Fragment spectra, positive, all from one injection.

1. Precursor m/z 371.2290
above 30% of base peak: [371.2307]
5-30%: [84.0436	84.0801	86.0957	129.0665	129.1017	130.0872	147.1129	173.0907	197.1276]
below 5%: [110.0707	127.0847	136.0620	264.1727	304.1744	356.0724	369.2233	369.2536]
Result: Composition C17H31N4O5+; not identified further. This scan alone may not settle the call. (p = 0.92). Observed at 65 s.
Annotated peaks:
  m/z 84.0436 C4H6NO+
  m/z 84.0801 C5H10N+
  m/z 86.0957 C5H12N+
  m/z 110.0707 C5H8N3+
  m/z 129.0665 C5H9N2O2+
  m/z 129.1017 C6H13N2O+
  m/z 130.0872 C6H12NO2+
  m/z 147.1129 C6H15N2O2+
  m/z 197.1276 C10H17N2O2+

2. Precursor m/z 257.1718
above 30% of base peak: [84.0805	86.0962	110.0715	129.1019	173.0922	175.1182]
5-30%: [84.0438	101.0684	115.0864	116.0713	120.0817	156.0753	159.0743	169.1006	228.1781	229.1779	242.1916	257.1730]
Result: Losses from the precursor: CO to 229.1779. Small ions: 86.0962 C5H12N+, 84.0805 C5H10N+. Observed at 66 s.

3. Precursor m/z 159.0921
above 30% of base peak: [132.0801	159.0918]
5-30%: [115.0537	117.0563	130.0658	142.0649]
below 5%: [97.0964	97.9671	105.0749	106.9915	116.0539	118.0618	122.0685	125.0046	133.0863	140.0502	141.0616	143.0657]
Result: Composition C10H11N2+; not identified further. This scan alone may not settle the call. (p = 0.98). Observed at 70 s.
Annotated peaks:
  m/z 115.0537 C9H7+
  m/z 130.0658 C9H8N+
  m/z 132.0801 C9H10N+
  m/z 142.0649 C10H8N+
  m/z 159.0918 C10H11N2+ (precursor)
Structure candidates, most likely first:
  0.17 1,2,3,4-tetrahydropyrrolo[2,3-b]indole, c1ccc2c3c([nH]c2c1)NCC3 as [M+H]+
  0.03 2-amino-1-(1H-indol-3-yl)ethanol, NCC(O)c1c[nH]c2ccccc12 as [M+H-H2O]+
  0.80 none of these

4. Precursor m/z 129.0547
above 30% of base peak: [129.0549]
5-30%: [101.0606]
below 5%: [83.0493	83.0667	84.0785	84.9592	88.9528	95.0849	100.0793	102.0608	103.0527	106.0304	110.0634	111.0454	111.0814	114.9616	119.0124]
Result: Composition C6H9O3+; not identified further. This scan alone may not settle the call. (p = 0.98). Observed at 73 s.
Annotated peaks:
  m/z 83.0493 C5H7O+
  m/z 101.0606 C5H9O2+
  m/z 129.0549 C6H9O3+ (precursor)
Structure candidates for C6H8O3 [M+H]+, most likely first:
  0.05 3,6-dimethyl-1,4-dioxin-2-one, CC1=COC(C)C(=O)O1
  0.03 [(E)-4-oxopent-2-en-3-yl] formate, CC=C(OC=O)C(C)=O
  0.03 Furaneol, CC1=C(O)C(=O)C(C)O1
  0.89 none of these

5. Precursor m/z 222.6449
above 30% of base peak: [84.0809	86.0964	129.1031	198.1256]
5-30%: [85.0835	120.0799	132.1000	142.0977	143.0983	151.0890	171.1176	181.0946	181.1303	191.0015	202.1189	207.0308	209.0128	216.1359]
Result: Unknown. Observed at 74 s.

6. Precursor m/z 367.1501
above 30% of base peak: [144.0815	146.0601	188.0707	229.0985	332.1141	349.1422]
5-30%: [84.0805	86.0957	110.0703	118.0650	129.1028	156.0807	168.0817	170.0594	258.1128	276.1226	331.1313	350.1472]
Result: [M+H]+ of C17H22N2O7; probably 1-beta-D-Glucopyranosyl-L-tryptophan, NC(Cc1cn(C2OC(CO)C(O)C(O)C2O)c2ccccc12)C(=O)O or a near isomer. (p = 0.73). Observed at 74 s.
Annotated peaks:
  m/z 84.0805 C5H10N+
  m/z 86.0957 C5H12N+
  m/z 118.0650 C8H8N+
  m/z 129.1028 C6H13N2O+
  m/z 144.0815 C10H10N+
  m/z 146.0601 C9H8NO+
  m/z 156.0807 C11H10N+
  m/z 168.0817 C12H10N+
  m/z 170.0594 C11H8NO+
  m/z 188.0707 C11H10NO2+
  m/z 229.0985 C13H13N2O2+
  m/z 258.1128 C15H16NO3+
  m/z 276.1226 C15H18NO4+
  m/z 331.1313 C17H19N2O5+
  m/z 332.1141 C17H18NO6+
  m/z 349.1422 C17H21N2O6+
Structure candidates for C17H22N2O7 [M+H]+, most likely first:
  0.10 1-beta-D-Glucopyranosyl-L-tryptophan, NC(Cc1cn(C2OC(CO)C(O)C(O)C2O)c2ccccc12)C(=O)O
  0.10 Tryptophan 2-C-mannoside, NC(Cc1c(C2OC(CO)C(O)C(O)C2O)[nH]c2ccccc12)C(=O)O
  0.80 none of these

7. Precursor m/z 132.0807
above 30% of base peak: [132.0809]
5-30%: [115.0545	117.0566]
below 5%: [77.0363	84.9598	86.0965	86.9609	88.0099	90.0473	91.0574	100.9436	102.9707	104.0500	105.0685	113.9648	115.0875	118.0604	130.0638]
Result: Composition C9H10N+; not identified further. This scan alone may not settle the call. (p = 0.98). Observed at 76 s.
Annotated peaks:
  m/z 104.0500 C7H6N+
  m/z 115.0545 C9H7+
  m/z 117.0566 C8H7N+•
  m/z 132.0809 C9H10N+ (precursor)

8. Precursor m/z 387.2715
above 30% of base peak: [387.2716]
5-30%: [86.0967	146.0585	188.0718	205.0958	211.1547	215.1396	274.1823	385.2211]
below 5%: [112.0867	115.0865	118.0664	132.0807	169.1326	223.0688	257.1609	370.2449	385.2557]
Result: Ion C17H35N6O4+, likely [M+H]+ of C17H34N6O4; structure open. This scan alone may not settle the call. (p = 0.84). Observed at 78 s.
Annotated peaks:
  m/z 86.0967 C5H12N+
  m/z 112.0867 C5H10N3+
  m/z 115.0865 C5H11N2O+
  m/z 132.0807 C9H10N+
  m/z 188.0718 C11H10NO2+
  m/z 205.0958 C9H11N5O+•
  m/z 211.1547 C10H19N4O+
  m/z 215.1396 C10H19N2O3+
  m/z 257.1609 C11H21N4O3+
  m/z 370.2449 C17H32N5O4+
  m/z 387.2716 C17H35N6O4+ (precursor)

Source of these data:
Organism or sample type: Eggerthella lenta
Instrument: maXis
Preparation in this study: Anaerobic culture 72 h at 37 C in ISP2 with 1% arginine; untargeted LC-MS on a maXis QTOF.
Sample metadata: method: maXis; strain: AB12n2; setting: anaerobic, 37 C; time: 72 h; medium: ISP2 with 1% arginine
Project: UCSF E lenta cultures of 30 isolates
Keywords: culture
Repository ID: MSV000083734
